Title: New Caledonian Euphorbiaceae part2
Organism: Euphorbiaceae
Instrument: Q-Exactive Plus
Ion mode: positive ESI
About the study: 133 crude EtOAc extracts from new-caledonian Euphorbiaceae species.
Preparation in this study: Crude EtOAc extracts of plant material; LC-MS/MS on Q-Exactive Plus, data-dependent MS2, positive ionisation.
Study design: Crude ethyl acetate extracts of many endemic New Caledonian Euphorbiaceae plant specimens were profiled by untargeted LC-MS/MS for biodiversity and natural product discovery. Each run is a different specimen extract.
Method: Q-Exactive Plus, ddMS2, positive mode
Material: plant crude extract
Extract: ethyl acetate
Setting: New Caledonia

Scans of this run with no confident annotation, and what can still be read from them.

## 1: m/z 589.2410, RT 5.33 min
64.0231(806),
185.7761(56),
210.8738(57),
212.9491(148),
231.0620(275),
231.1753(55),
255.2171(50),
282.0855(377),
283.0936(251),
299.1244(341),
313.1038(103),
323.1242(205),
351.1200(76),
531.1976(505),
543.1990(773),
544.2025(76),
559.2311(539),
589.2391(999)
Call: No annotation.

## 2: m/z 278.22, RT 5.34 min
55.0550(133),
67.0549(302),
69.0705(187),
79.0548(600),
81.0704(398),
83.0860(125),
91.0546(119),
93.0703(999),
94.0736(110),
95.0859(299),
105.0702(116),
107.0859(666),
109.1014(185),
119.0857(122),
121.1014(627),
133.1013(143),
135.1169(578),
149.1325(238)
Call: The ion is C18H29O2+. The selected precursor is its M+1 isotope peak.

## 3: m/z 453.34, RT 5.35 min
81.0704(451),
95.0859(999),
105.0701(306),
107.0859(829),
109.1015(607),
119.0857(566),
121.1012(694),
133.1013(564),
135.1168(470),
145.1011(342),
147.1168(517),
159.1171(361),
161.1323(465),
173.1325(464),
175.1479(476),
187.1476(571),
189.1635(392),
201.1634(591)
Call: Fragments with one fitting formula: 173.1325 C13H17+, 161.1323 C12H17+, 159.1171 C12H15+, 147.1168 C11H15+, 145.1011 C11H13+, 135.1168 C10H15+, 133.1013 C10H13+, 121.1012 C9H13+, 119.0857 C9H11+, 109.1015 C8H13+, 107.0859 C8H11+, 105.0701 C8H9+, 95.0859 C7H11+, 81.0704 C6H9+.

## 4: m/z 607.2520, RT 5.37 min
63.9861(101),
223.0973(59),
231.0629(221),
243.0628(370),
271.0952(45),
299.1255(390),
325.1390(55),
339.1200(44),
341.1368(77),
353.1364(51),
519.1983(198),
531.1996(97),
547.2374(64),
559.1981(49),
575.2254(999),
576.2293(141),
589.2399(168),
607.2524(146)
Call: Unknown.

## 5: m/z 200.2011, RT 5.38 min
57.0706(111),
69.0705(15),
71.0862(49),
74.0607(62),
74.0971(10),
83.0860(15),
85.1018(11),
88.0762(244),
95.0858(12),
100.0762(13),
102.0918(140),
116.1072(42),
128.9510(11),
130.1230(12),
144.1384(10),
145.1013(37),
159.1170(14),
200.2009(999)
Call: Fragments with one fitting formula: 116.1072 C6H14NO+, 102.0918 C5H12NO+, 100.0762 C5H10NO+, 88.0762 C4H10NO+, 83.0860 C6H11+, 74.0607 C3H8NO+, 71.0862 C5H11+, 69.0705 C5H9+, 57.0706 C4H9+.

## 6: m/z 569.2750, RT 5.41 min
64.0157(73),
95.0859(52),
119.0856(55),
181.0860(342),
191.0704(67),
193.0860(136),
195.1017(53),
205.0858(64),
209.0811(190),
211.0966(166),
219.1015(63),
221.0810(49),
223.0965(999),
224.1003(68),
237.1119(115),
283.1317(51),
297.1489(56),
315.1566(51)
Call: Fragments with one fitting formula: 119.0856 C9H11+, 95.0859 C7H11+.

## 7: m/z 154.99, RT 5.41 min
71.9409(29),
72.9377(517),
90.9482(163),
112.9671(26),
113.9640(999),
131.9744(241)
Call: Likely inorganic or metal-containing ion.

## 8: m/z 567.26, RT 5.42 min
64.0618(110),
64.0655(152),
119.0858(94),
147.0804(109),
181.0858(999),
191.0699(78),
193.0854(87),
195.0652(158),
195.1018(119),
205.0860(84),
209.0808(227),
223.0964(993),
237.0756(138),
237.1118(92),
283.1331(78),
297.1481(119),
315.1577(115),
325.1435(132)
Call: Fragments with one fitting formula: 119.0858 C9H11+.

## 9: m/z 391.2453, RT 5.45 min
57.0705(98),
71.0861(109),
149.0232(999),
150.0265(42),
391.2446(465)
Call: Fragments with one fitting formula: 71.0861 C5H11+, 57.0705 C4H9+.

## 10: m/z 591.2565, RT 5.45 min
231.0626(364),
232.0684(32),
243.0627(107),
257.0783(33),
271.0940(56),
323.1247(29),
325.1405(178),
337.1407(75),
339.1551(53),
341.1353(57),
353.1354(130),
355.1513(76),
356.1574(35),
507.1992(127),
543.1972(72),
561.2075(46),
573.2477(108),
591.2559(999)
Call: Unknown.

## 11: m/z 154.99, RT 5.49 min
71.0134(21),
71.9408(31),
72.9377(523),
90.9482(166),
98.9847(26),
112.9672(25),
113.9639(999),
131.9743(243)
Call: Likely inorganic or metal-containing ion.

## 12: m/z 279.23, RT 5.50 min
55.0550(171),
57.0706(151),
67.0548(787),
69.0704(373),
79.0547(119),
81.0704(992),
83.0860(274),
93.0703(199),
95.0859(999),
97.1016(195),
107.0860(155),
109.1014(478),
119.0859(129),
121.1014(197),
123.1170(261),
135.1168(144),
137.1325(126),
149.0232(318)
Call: Fragments with one fitting formula: 137.1325 C10H17+, 135.1168 C10H15+, 123.1170 C9H15+, 97.1016 C7H13+, 83.0860 C6H11+, 79.0547 C6H7+, 69.0704 C5H9+, 67.0548 C5H7+, 57.0706 C4H9+, 55.0550 C4H7+.

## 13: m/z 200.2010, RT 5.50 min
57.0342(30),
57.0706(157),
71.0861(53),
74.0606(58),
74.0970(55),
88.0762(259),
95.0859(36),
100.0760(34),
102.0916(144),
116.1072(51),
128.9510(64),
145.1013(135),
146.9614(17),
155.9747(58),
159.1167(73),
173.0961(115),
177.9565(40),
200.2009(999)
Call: Fragments with one fitting formula: 116.1072 C6H14NO+, 102.0916 C5H12NO+, 100.0760 C5H10NO+, 88.0762 C4H10NO+, 74.0970 C4H12N+, 74.0606 C3H8NO+, 71.0861 C5H11+, 57.0706 C4H9+, 57.0342 C3H5O+.

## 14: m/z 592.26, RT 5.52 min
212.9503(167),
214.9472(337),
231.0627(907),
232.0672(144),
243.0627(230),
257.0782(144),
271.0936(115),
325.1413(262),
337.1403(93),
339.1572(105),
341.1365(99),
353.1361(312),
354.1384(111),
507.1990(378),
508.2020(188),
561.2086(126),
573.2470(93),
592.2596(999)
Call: C32H40NaO9+; most likely C32H40O9 as [M+Na]+. No structure assigned. The selected precursor is its M+1 isotope peak.

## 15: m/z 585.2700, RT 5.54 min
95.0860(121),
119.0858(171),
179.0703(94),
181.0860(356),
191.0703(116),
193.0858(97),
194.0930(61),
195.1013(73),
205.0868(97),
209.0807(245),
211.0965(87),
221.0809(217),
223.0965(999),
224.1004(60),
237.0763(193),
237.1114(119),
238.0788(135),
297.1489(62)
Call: Fragments with one fitting formula: 119.0858 C9H11+, 95.0860 C7H11+.

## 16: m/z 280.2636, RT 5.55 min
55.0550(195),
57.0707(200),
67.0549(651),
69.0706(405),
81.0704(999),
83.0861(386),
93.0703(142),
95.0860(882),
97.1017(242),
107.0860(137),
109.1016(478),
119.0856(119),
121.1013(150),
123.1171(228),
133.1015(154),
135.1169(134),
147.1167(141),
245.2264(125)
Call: Fragments with one fitting formula: 135.1169 C10H15+, 123.1171 C9H15+, 121.1013 C9H13+, 109.1016 C8H13+, 107.0860 C8H11+, 97.1017 C7H13+, 95.0860 C7H11+, 93.0703 C7H9+, 83.0861 C6H11+, 81.0704 C6H9+, 69.0706 C5H9+, 67.0549 C5H7+, 55.0550 C4H7+.

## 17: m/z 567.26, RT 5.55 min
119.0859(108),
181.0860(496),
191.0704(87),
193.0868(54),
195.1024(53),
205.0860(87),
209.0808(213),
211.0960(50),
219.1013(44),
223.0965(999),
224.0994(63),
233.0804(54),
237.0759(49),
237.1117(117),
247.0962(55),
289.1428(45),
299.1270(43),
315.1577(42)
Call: Fragments with one fitting formula: 119.0859 C9H11+.

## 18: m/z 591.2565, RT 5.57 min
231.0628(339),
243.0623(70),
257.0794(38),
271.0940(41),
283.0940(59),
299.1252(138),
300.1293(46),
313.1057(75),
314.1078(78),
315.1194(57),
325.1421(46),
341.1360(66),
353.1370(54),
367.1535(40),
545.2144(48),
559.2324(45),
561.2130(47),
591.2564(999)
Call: Not annotated.

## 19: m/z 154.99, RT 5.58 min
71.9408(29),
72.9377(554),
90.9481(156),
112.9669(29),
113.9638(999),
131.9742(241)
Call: Likely inorganic or metal-containing ion.

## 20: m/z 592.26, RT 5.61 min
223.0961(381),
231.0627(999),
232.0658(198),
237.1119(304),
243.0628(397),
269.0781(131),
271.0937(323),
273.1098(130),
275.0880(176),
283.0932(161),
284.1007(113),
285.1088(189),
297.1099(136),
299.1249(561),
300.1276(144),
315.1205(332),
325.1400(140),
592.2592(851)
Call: C32H40NaO9+; most likely C32H40O9 as [M+Na]+. No structure assigned. The selected precursor is its M+1 isotope peak.

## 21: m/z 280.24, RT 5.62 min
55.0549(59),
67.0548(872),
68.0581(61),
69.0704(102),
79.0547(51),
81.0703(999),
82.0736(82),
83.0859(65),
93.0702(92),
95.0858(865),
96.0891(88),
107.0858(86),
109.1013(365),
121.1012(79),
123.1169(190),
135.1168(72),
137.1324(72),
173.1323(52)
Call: Fragments with one fitting formula: 137.1324 C10H17+, 135.1168 C10H15+, 123.1169 C9H15+, 121.1012 C9H13+, 109.1013 C8H13+, 107.0858 C8H11+, 95.0858 C7H11+, 93.0702 C7H9+, 83.0859 C6H11+, 81.0703 C6H9+, 79.0547 C6H7+, 69.0704 C5H9+, 67.0548 C5H7+, 55.0549 C4H7+.

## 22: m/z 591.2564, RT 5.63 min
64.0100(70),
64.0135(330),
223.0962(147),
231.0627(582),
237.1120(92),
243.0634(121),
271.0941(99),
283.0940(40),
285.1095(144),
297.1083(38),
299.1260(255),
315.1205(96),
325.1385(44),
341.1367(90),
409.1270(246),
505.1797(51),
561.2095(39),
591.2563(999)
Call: No annotation.

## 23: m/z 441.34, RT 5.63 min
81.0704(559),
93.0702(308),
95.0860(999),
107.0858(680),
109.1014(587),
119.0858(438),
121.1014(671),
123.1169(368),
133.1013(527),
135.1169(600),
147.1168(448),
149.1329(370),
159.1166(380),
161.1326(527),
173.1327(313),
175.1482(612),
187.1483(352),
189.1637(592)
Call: Fragments with one fitting formula: 173.1327 C13H17+, 161.1326 C12H17+, 159.1166 C12H15+, 149.1329 C11H17+, 147.1168 C11H15+, 135.1169 C10H15+, 133.1013 C10H13+, 123.1169 C9H15+, 121.1014 C9H13+, 119.0858 C9H11+, 109.1014 C8H13+, 107.0858 C8H11+, 95.0860 C7H11+, 93.0702 C7H9+, 81.0704 C6H9+.

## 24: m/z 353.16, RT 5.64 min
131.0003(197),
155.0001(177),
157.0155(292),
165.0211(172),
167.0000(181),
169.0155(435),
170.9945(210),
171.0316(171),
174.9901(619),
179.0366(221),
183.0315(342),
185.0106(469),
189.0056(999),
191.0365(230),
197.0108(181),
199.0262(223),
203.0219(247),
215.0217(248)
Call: Likely metal adduct ion.

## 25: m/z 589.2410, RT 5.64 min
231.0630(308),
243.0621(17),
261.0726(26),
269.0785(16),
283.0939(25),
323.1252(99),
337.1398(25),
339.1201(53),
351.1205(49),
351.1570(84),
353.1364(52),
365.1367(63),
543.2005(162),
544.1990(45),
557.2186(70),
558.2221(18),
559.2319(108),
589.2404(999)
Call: Unknown.
